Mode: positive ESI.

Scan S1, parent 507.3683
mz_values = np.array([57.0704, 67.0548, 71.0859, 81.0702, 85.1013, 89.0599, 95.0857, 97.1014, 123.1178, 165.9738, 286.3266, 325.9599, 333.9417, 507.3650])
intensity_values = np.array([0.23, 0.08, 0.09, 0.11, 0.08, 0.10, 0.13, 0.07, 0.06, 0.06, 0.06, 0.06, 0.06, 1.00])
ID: Formula candidates: C30H51O6+ (score 0.84, explains 70%). Under C30H51O6+: assigned ions: 123.1178 C9H15+, 97.1014 C7H13+, 95.0857 C7H11+, 85.1013 C6H13+, 81.0702 C6H9+, 71.0859 C5H11+, 67.0548 C5H7+, 57.0704 C4H9+. It comes off at 8.4 min.

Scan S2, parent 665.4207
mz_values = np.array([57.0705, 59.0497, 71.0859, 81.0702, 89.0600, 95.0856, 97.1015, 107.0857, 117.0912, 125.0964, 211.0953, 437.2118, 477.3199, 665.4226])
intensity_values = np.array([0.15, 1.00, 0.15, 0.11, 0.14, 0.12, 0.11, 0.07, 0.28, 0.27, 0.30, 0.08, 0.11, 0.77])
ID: Ion formula probably C35H62NaO10+. It comes off at 8.4 min.
Peak assignments: 57.0705 C4H9+; 59.0497 C3H7O+; 71.0859 C5H11+; 81.0702 C6H9+; 95.0856 C7H11+; 97.1015 C7H13+; 107.0857 C8H11+; 117.0912 C6H13O2+; 211.0953 C9H16NaO4+; 665.4226 precursor

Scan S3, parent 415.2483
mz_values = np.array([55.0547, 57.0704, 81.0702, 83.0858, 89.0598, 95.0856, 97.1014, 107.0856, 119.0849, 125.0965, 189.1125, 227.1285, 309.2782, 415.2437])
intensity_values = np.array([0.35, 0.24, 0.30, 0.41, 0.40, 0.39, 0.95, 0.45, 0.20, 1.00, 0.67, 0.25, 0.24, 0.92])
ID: Formula candidates: C25H35O5+ (score 0.89, explains 92%). Under C25H35O5+: fragment formulas: 227.1285 C12H19O4+, 189.1125 C9H17O4+, 119.0849 C9H11+, 107.0856 C8H11+, 97.1014 C7H13+, 95.0856 C7H11+, 83.0858 C6H11+, 81.0702 C6H9+, 57.0704 C4H9+, 55.0547 C4H7+. It comes off at 8.4 min.

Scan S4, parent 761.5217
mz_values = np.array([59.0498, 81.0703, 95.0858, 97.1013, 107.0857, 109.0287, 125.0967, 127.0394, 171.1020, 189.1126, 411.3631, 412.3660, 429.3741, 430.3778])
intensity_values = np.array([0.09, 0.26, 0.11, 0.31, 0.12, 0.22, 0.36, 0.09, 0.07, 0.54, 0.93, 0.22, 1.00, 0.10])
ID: Ion formula probably C44H73O10+. Confidence 0.60. It comes off at 8.5 min.
Peak assignments: 59.0498 C3H7O+; 81.0703 C6H9+; 95.0858 C7H11+; 97.1013 C7H13+; 107.0857 C8H11+; 109.0287 C6H5O2+; 127.0394 C6H7O3+; 171.1020 C9H15O3+; 189.1126 C9H17O4+; 411.3631 C29H47O+; 429.3741 C29H49O2+

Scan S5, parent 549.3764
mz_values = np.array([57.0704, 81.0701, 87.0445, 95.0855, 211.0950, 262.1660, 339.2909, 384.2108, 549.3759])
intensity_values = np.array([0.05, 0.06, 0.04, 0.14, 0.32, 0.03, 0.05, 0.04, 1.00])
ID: Ion formula probably C30H54NaO7+. It comes off at 8.5 min.
Peak assignments: 57.0704 C4H9+; 81.0701 C6H9+; 87.0445 C4H7O2+; 95.0855 C7H11+; 211.0950 C9H16NaO4+; 339.2909 C21H39O3+; 549.3759 precursor

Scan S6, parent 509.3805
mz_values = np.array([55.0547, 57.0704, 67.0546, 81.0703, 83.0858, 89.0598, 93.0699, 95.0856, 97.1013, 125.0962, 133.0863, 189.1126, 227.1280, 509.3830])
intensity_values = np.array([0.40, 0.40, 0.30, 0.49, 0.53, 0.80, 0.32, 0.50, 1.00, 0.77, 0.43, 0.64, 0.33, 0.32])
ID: Ion formula probably C30H53O6+. Confidence 0.59. It comes off at 8.5 min.
Peak assignments: 55.0547 C4H7+; 57.0704 C4H9+; 67.0546 C5H7+; 81.0703 C6H9+; 83.0858 C6H11+; 93.0699 C7H9+; 95.0856 C7H11+; 97.1013 C7H13+; 189.1126 C9H17O4+; 227.1280 C12H19O4+; 509.3830 precursor

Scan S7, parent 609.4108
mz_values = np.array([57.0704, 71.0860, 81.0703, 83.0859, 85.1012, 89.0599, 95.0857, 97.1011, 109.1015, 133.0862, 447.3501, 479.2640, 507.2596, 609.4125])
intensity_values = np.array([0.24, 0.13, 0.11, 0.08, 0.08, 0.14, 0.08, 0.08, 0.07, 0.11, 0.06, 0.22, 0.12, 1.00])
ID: By mass alone: 133.0862 C6H13O3+, 109.1015 C8H13+, 97.1011 C7H13+, 95.0857 C7H11+, 89.0599 C4H9O2+, 85.1012 C6H13+, 83.0859 C6H11+, 81.0703 C6H9+, 71.0860 C5H11+, 57.0704 C4H9+. Commonly read as 133.0862 (polyethylene glycol unit), 89.0599 (polyethylene glycol unit), though other structures fit. Formula candidates: C33H57N2O8+ (score 0.33, explains 79%). It comes off at 8.5 min.

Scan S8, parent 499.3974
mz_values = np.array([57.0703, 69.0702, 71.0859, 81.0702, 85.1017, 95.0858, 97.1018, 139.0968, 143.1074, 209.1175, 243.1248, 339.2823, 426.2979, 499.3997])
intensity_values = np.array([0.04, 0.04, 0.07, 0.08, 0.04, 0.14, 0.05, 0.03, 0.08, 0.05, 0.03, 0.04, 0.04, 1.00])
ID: By mass alone: 143.1074 C8H15O2+, 97.1018 C7H13+, 95.0858 C7H11+, 85.1017 C6H13+, 81.0702 C6H9+, 71.0859 C5H11+, 69.0702 C5H9+, 57.0703 C4H9+. Formula candidates: C29H55O6+ (score 0.31, explains 78%). It comes off at 8.5 min.

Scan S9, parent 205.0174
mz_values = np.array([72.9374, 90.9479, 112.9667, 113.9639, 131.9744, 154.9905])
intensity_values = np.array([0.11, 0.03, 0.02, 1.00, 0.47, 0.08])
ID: Reads as inorganic or metal-containing ion. Confidence 0.80. It comes off at 8.5 min.

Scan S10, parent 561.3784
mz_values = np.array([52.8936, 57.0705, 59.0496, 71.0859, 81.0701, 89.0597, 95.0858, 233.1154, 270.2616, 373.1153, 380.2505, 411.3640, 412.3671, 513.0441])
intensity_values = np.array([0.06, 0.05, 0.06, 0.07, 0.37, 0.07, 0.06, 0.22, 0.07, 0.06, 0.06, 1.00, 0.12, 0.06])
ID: Ion formula probably C33H53O7+. Confidence 0.54. It comes off at 8.6 min.
Chance of each structure for C33H52O7 [M+H]+: 0.13 CCC(CCC(C)C1CCC2C3C(=O)C=C4CC(OC(=O)C(O)C(O)C(=O)O)CCC4(C)C3CCC12C)C(C)C (in silico); 0.87 not listed
Peak assignments: 57.0705 C4H9+; 59.0496 C3H7O+; 71.0859 C5H11+; 81.0701 C6H9+; 95.0858 C7H11+; 411.3640 C29H47O+

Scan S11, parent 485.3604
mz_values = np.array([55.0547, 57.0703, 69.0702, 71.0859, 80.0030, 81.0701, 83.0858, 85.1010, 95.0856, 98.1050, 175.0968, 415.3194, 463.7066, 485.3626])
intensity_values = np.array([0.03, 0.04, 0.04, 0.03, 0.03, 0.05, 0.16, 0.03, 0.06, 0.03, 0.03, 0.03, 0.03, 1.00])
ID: Likely formula C29H50O4 ([M+Na]+, ion C29H50NaO4+). Another ion of the same compound would help confirm this. Confidence 0.76. It comes off at 8.6 min.
Peak assignments: 55.0547 C4H7+; 57.0703 C4H9+; 69.0702 C5H9+; 71.0859 C5H11+; 81.0701 C6H9+; 83.0858 C6H11+; 85.1010 C6H13+; 95.0856 C7H11+; 175.0968 C8H15O4+; 485.3626 precursor

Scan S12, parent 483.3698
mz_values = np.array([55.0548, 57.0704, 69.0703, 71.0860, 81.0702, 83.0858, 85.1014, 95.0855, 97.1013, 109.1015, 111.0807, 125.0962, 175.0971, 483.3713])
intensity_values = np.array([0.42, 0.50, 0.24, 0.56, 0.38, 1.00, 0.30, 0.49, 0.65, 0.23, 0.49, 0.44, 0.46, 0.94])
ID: Ion formula probably C28H51O6+. May be an in-source fragment. Confidence 0.78. It comes off at 8.6 min.
Peak assignments: 55.0548 C4H7+; 57.0704 C4H9+; 69.0703 C5H9+; 71.0860 C5H11+; 81.0702 C6H9+; 83.0858 C6H11+; 85.1014 C6H13+; 95.0855 C7H11+; 97.1013 C7H13+; 109.1015 C8H13+; 111.0807 C7H11O+; 175.0971 C8H15O4+; 483.3713 precursor

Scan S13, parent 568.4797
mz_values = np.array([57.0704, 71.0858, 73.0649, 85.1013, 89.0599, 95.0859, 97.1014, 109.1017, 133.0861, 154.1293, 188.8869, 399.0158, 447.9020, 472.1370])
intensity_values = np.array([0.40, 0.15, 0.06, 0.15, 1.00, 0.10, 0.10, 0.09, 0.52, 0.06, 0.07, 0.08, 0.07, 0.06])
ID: Tentatively CCCCCCCCCCCCCCCCOCCOCCOCCOCCOCCOCCOCCO or a related isomer (C30H62O8, [M+NH4]+). Confidence 0.63. It comes off at 8.6 min.
Chance of each structure for C30H62O8 [M+NH4]+: 0.63 CCCCCCCCCCCCCCCCOCCOCCOCCOCCOCCOCCOCCO; 0.37 not listed
Peak assignments: 57.0704 C4H9+; 71.0858 C5H11+; 73.0649 C4H9O+; 85.1013 C6H13+; 95.0859 C7H11+; 97.1014 C7H13+; 109.1017 C8H13+

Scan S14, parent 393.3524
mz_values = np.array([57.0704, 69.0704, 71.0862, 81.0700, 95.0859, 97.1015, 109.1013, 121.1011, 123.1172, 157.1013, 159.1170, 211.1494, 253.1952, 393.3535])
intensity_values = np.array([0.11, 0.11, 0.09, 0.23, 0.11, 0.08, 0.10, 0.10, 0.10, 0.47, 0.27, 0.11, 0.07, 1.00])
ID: Likely formula C29H48O2 ([M+H-2H2O]+, ion C29H45+). This scan alone may not settle the call. Confidence 0.71. It comes off at 8.6 min.
Peak assignments: 57.0704 C4H9+; 69.0704 C5H9+; 71.0862 C5H11+; 81.0700 C6H9+; 95.0859 C7H11+; 97.1015 C7H13+; 109.1013 C8H13+; 123.1172 C9H15+; 157.1013 C12H13+; 159.1170 C12H15+; 211.1494 C16H19+; 253.1952 C19H25+; 393.3535 precursor

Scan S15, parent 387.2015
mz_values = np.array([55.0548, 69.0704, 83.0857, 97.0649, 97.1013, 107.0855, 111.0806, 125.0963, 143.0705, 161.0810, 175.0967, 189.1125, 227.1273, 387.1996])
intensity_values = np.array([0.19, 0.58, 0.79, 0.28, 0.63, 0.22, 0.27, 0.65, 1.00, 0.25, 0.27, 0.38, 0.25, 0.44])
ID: Likely formula C19H30O8 ([M+H]+, ion C19H31O8+). Confidence 0.79. It comes off at 8.6 min.
Peak assignments: 55.0548 C4H7+; 69.0704 C5H9+; 83.0857 C6H11+; 97.0649 C6H9O+; 97.1013 C7H13+; 107.0855 C8H11+; 111.0806 C7H11O+; 143.0705 C7H11O3+; 161.0810 C7H13O4+; 175.0967 C8H15O4+; 189.1125 C9H17O4+; 227.1273 C12H19O4+; 387.1996 precursor

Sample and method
Organism or sample type: Homo sapiens
Acquired on: Q Exactive
Preparation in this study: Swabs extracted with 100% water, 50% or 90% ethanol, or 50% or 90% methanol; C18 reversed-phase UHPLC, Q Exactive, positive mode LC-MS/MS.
Method: C18 RP-UHPLC Q Exactive positive
Extract: 90% ethanol
Swab type: S3
Material: feces
Data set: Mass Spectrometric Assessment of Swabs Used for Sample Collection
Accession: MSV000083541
